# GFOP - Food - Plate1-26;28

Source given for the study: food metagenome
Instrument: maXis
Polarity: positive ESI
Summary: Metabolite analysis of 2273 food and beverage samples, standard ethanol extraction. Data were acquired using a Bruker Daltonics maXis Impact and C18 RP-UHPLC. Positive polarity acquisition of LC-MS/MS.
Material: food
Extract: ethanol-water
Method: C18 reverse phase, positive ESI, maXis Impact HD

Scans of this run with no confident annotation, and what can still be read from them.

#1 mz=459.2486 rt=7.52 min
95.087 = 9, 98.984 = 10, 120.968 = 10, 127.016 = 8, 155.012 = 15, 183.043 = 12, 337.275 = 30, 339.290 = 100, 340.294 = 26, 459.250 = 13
Composition C21H41NaO7P+; not identified further.

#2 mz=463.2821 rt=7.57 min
98.985 = 21 (H4O4P+), 109.101 = 7 (C8H13+), 123.116 = 8 (C9H15+), 127.016 = 22 (C2H8O4P+), 155.010 = 47 (C3H8O5P+), 183.042 = 47 (C5H12O5P+), 201.053 = 12 (C5H14O6P+), 337.274 = 100 (C21H37O3+), 338.275 = 18, 340.295 = 10
[M+H]+ of C23H43O7P; a weak lead is CCCCCC=CCC=CCCCCCCCC(=O)OCC(O)COP(=O)(O)OCC or something close to it. Class: Glycerophospholipids.
Structure candidates for C23H43O7P [M+H]+, most likely first: CCCCCC=CCC=CCCCCCCCC(=O)OCC(O)COP(=O)(O)OCC, p=0.41 | CCCCCC=CCC=CCCCCCCCC(=O)OC(CO)COP(=O)(O)OCC (in silico), p=0.05 | none of these, p=0.54

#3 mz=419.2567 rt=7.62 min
83.088 = 4, 95.086 = 7 (C7H11+), 97.100 = 4 (C7H13+), 98.984 = 42 (H4O4P+), 109.101 = 12 (C8H13+), 121.101 = 18 (C9H13+), 135.117 = 11 (C10H15+), 155.011 = 100 (C3H8O5P+), 247.242 = 5 (C18H31+), 265.254 = 10 (C18H33O+)
Composition C21H40O6P+; not identified further. Class: Glycerophospholipids.

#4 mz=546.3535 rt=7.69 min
86.095 = 6, 104.107 = 30 (C5H14NO+), 146.981 = 16, 184.074 = 36, 341.312 = 16, 487.281 = 100 (C23H45NaO7P+ (loss of C3H9N)), 488.283 = 24, 489.287 = 6, 513.826 = 5, 546.355 = 19 (C26H54NNaO7P+ (precursor))
A weak lead: LPC 18:0, C26H54NO7P, [M+Na]+.

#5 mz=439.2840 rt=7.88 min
98.984 = 30 (H4O4P+), 127.017 = 17, 155.011 = 54 (C3H8O5P+), 173.022 = 5 (C3H10O6P+), 183.042 = 41 (C5H12O5P+), 201.053 = 8 (C5H14O6P+), 313.275 = 100 (C19H37O3+), 314.277 = 22, 339.291 = 28 (C21H39O3+ (loss of H5O4P)), 340.287 = 5
[M+H]+ of C21H43O7P; a weak lead is CCCCCCCCCCCCCCCC(=O)OCC(O)COP(=O)(O)OCC or something close to it. Class: Glycerophospholipids.
Structure candidates for C21H43O7P [M+H]+, most likely first: CCCCCCCCCCCCCCCC(=O)OCC(O)COP(=O)(O)OCC, p=0.68 | CCCCCCCCCCCCCCCC(=O)OCC(O)COP(=O)(OC)OC, p=0.07 | none of these, p=0.25

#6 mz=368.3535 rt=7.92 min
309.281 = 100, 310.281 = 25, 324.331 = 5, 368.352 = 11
C23H46NO2+; most likely C23H46NO2 as [M]+. No structure assigned.

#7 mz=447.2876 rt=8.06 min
98.985 = 26 (H4O4P+), 116.994 = 3, 129.018 = 4, 155.011 = 100 (C3H8O5P+), 156.017 = 3, 183.042 = 49 (C5H12O5P+), 185.083 = 5
A weak lead: LPA 20:1, C23H45O7P, [M+H-H2O]+. This ion alone may not settle the call.

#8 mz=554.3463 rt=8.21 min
155.011 = 10 (C3H8O5P+), 173.023 = 11, 184.073 = 11 (C5H15NO4P+), 337.204 = 4, 369.336 = 100 (C23H45O3+), 370.342 = 30, 371.346 = 4, 382.332 = 9 (C23H44NO3+), 383.335 = 4, 449.307 = 4
Likely the lipid LPS 20:0 (C26H52NO9P, [M+H]+).

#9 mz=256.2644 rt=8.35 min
88.075 = 8 (C4H10NO+), 102.091 = 11 (C5H12NO+), 116.104 = 4, 144.140 = 3, 256.264 = 100 (C16H34NO+ (precursor))
C16H34NO+; most likely C16H33NO as [M+H]+. No structure assigned. This scan alone may not settle the call.
Structure candidates for C16H33NO [M+H]+, most likely first: Palmitamide, CCCCCCCCCCCCCCCC(N)=O, p=0.26 | N,N-dimethyltetradecanamide, CCCCCCCCCCCCCC(=O)N(C)C, p=0.09 | none of these, p=0.65

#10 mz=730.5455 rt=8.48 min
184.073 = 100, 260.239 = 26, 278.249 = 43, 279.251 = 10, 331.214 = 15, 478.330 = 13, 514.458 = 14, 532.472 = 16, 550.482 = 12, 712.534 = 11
Mass differences fit H2O to 712.534, C6H12O6 to 550.482. Formula: undetermined. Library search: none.

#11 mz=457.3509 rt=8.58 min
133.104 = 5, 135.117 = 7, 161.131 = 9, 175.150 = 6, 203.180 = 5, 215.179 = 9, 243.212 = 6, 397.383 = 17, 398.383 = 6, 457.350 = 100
Composition C24H50NaO6+; not identified further. This ion alone may not settle the call.

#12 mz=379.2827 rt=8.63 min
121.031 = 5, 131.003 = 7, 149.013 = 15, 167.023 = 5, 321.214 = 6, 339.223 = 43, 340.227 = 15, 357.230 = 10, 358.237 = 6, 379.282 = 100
Composition C21H40NaO4+; not identified further. This ion alone may not settle the call.

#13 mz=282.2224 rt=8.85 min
116.109 = 3, 134.097 = 70 (C9H12N+), 135.098 = 10, 210.126 = 5, 211.137 = 11, 282.222 = 100 (C20H28N+ (precursor))
[M+H]+ of C20H27N; best candidate, uncertain: N-phenyl-4-(2,4,4-trimethylpentan-2-yl)aniline, CC(C)(C)CC(C)(C)c1ccc(Nc2ccccc2)cc1. Class: Benzene and substituted derivatives.
Structure candidates for C20H27N [M+H]+, most likely first: N-phenyl-4-(2,4,4-trimethylpentan-2-yl)aniline, CC(C)(C)CC(C)(C)c1ccc(Nc2ccccc2)cc1, p=0.58 | DBDPA, CC(C)(C)c1ccc(Nc2ccc(C(C)(C)C)cc2)cc1, p=0.10 | 4-(2-methylheptan-2-yl)-N-phenylaniline, CCCCCC(C)(C)c1ccc(Nc2ccccc2)cc1, p=0.06 | none of these, p=0.26

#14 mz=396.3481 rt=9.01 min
81.071 = 9, 86.097 = 100 (C5H12N+), 95.084 = 5, 97.100 = 6, 121.102 = 14 (C9H13+), 132.101 = 100 (C6H14NO2+), 133.105 = 7, 135.119 = 11, 189.004 = 6, 265.253 = 10 (C18H33O+)
A weak lead: FA 18:1 amide of leucine, C24H45NO3, [M+H]+. This scan alone may not settle the call.

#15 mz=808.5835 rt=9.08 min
146.982 = 65 (C2H5NaO4P+), 184.074 = 11, 603.536 = 25, 604.539 = 10, 625.517 = 55, 626.521 = 23, 749.510 = 58 (C41H75NaO8P+ (loss of C3H9N)), 750.514 = 28, 751.516 = 7, 808.583 = 100 (C44H84NNaO8P+ (precursor))
C44H84NNaO8P+; most likely C44H84NO8P as [M+Na]+. No structure assigned. Class: Glycerophospholipids.

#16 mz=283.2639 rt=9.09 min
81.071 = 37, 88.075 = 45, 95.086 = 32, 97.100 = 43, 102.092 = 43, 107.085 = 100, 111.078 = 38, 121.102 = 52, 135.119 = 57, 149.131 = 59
Composition C18H35O2+; not identified further. This scan alone may not settle the call.

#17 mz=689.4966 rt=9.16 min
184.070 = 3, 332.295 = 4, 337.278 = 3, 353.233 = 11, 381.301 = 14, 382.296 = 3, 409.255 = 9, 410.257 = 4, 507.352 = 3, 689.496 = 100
Tentative composition C39H70NaO8+. This scan alone may not settle the call.

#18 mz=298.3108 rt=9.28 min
88.074 = 2, 102.091 = 4 (C5H12NO+), 116.109 = 2, 238.255 = 2, 256.264 = 20 (C16H34NO+ (loss of C3H6)), 257.264 = 4, 298.311 = 100 (C19H40NO+ (precursor))
C19H40NO+; most likely C19H39NO as [M+H]+. No structure assigned.

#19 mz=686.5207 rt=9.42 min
234.222 = 70 (C16H28N+), 250.253 = 9 (C17H32N+), 252.233 = 9 (C16H30NO+), 262.253 = 100 (C18H32N+), 263.257 = 18, 280.266 = 15, 476.448 = 11 (C31H58NO2+), 488.446 = 30 (C32H58NO2+), 506.457 = 30 (C32H60NO3+), 507.463 = 13
A weak lead: HexCer 32:2;O3, C38H71NO9, [M+H]+.

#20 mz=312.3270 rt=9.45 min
88.077 = 11 (C4H10NO+), 310.306 = 3, 312.327 = 100 (C20H42NO+ (precursor))
C20H42NO+; most likely C20H41NO as [M+H]+. No structure assigned. This scan alone may not settle the call.
Structure candidates for C20H41NO [M+H]+, most likely first: N-hexadecylbutanamide, CCCCCCCCCCCCCCCCNC(=O)CCC, p=0.07 | N-hexadecyl-2-methylpropanamide, CCCCCCCCCCCCCCCCNC(=O)C(C)C, p=0.04 | none of these, p=0.89

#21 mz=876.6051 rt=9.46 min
184.074 = 18 (C9H12O4+•), 262.254 = 100 (C18H32N+), 263.255 = 18, 516.479 = 57 (C34H62NO2+), 517.479 = 22, 518.490 = 15, 534.487 = 64, 535.492 = 19, 696.542 = 22 (C40H74NO8+), 858.596 = 16 (C46H84NO13+ (loss of H2O))
A weak lead: Hex2Cer 34:2;O3, C46H85NO14, [M+H]+.

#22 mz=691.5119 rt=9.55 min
339.289 = 1 (C21H39O3+), 353.230 = 7 (C18H34NaO5+), 354.233 = 1, 409.257 = 7 (C21H38NaO6+), 410.260 = 2, 437.216 = 2 (C21H34NaO8+), 483.362 = 1, 505.349 = 4 (C28H50NaO6+), 689.496 = 3, 691.513 = 100 (C39H72NaO8+ (precursor))
Tentative composition C39H72NaO8+.

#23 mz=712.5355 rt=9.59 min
231.212 = 11 (C17H27+), 248.238 = 13 (C17H30N+), 260.238 = 100 (C18H30N+), 261.241 = 21, 278.248 = 18 (C18H32NO+), 502.462 = 6 (C33H60NO2+), 514.463 = 13 (C34H60NO2+), 532.473 = 27 (C34H62NO3+), 533.477 = 10, 694.525 = 9 (C40H72NO8+ (loss of H2O))
A weak lead: HexCer 34:3;O3, C40H73NO9, [M+H]+.

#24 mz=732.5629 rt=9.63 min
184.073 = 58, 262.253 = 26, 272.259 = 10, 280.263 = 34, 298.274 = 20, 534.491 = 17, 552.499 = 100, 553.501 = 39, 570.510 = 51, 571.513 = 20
Mass differences fit C6H10O5 to 570.510, C6H12O6 to 552.499. Formula: undetermined. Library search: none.

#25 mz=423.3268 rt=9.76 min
81.071 = 17 (C6H9+), 95.085 = 10 (C7H11+), 107.085 = 9 (C8H11+), 123.115 = 9, 135.118 = 8 (C10H15+), 149.130 = 9, 165.091 = 100 (C10H13O2+), 166.095 = 14, 205.124 = 16, 231.139 = 8 (C15H19O2+)
Tentative composition C29H43O2+. Class: Prenol lipids.
Structure candidates, most likely first: Vatiquinone, CC(C)=CCCC(C)=CCCC(C)=CCCC(C)(O)CCC1=C(C)C(=O)C(C)=C(C)C1=O as [M+H-H2O]+, p=0.07 | CC(C=CC1C(C)CCCC1(C)C)=CC=CC1(C)CCc2c(C)c(O)c(C)c(C)c2O1 as [M+H]+, p=0.06 | CC(C)=CCCC(C)=CCCC(C)=CC=CC1(C)CCc2c(C)c(O)c(C)c(C)c2O1 as [M+H]+ (in silico), p=0.04 | none of these, p=0.83

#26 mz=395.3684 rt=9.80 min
95.086 = 24 (C7H11+), 105.071 = 25 (C8H9+), 109.101 = 86 (C8H13+), 133.100 = 47, 145.102 = 100 (C11H13+), 147.117 = 58 (C11H15+), 157.101 = 22 (C12H13+), 159.117 = 72 (C12H15+), 173.132 = 28 (C13H17+), 395.367 = 69 (C29H47+ (precursor))
Tentative composition C29H47+. Class: Steroids and steroid derivatives.
Structure candidates, most likely first: Ikshusterol, CCC(CCC(C)C1CCC2C3C(O)C=C4CC(O)CCC4(C)C3CCC12C)C(C)C as [M+H-2H2O]+, p=0.19 | Stigmast-4-ene-3,6-diol, CCC(CCC(C)C1CCC2C3CC(O)C4=CC(O)CCC4(C)C3CCC12C)C(C)C as [M+H-2H2O]+, p=0.04 | CCC(CCC(C)C1CCC2C3C=CC4=CC=CCC4(C)C3CCC12C)C(C)C as [M+H]+, p=0.04 | none of these, p=0.73

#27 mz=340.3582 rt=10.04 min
88.076 = 11 (C4H10NO+), 97.102 = 1 (C7H13+), 320.328 = 1, 338.305 = 1, 338.345 = 5, 340.358 = 100 (C22H46NO+ (precursor))
Tentative composition C22H46NO+.
Structure candidates for C22H45NO [M+H]+, most likely first: Docosanamide, CCCCCCCCCCCCCCCCCCCCCC(N)=O, p=0.33 | 4-octadecylmorpholine, CCCCCCCCCCCCCCCCCCN1CCOCC1, p=0.04 | none of these, p=0.63

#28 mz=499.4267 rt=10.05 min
160.076 = 100 (C10H10NO+), 161.079 = 13, 177.102 = 5 (C10H13N2O+), 482.399 = 5 (C32H52NO2+ (loss of NH3)), 496.574 = 14
[M+H]+ of C32H54N2O2; probably N-behenoyl-5-hydroxytryptamide, CCCCCCCCCCCCCCCCCCCCCC(=O)NCCc1c[nH]c2ccc(O)cc12 or a near isomer. Class: Indoles and derivatives.
Structure candidates for C32H54N2O2 [M+H]+, most likely first: N-behenoyl-5-hydroxytryptamide, CCCCCCCCCCCCCCCCCCCCCC(=O)NCCc1c[nH]c2ccc(O)cc12, p=0.88 | none of these, p=0.12

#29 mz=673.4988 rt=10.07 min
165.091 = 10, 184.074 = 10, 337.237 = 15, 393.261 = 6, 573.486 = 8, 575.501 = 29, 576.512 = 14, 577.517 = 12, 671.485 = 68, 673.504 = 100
Formula: undetermined. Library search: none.

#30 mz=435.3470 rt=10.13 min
93.069 = 5, 105.069 = 4, 107.084 = 12, 121.065 = 6 (C8H9O+), 133.101 = 42 (C10H13+), 134.104 = 4, 135.117 = 11 (C10H15+), 161.096 = 36 (C11H13O+), 179.107 = 100 (C11H15O2+), 180.108 = 7
[M+H]+ of C27H46O4; a weak lead is 3-O-palmitoylloliolide, CCCCCCCCCCCCCCCC(=O)OC1CC(C)(C)C2=CC(=O)OC2(C)C1 or something close to it.
Structure candidates for C27H46O4 [M+H]+, most likely first: 3-O-palmitoylloliolide, CCCCCCCCCCCCCCCC(=O)OC1CC(C)(C)C2=CC(=O)OC2(C)C1, p=0.52 | none of these, p=0.48
